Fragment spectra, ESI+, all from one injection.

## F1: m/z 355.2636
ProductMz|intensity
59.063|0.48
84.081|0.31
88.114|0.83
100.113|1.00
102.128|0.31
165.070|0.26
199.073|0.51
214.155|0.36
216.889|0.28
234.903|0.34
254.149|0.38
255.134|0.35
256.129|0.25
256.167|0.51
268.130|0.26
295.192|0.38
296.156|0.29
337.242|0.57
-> By mass alone: 102.128 C6H16N+, 84.081 C5H10N+. Retention time: 3.6 min.

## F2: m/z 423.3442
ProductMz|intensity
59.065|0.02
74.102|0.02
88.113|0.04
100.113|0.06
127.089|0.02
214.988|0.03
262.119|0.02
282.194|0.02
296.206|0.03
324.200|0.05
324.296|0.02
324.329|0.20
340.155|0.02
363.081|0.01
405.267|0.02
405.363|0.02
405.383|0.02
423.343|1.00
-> Ion formula C24H48NaO4+; adduct and structure open. Another ion of the same compound would help confirm this. Retention time: 3.7 min.

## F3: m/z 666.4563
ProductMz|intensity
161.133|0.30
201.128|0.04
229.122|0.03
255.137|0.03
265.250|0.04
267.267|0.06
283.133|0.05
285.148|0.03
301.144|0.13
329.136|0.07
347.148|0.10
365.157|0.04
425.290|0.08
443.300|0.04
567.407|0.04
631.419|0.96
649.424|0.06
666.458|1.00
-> Precursor loses H2O + NH3 to 631.419. By mass alone: 161.133 C12H17+. Retention time: 4.3 min.

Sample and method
Source: Homo sapiens
Run details: clinical group: scleroderma with PAH; method: reversed-phase LC-MS, positive mode, QTOF; treatment: peak exercise; material: plasma
Title: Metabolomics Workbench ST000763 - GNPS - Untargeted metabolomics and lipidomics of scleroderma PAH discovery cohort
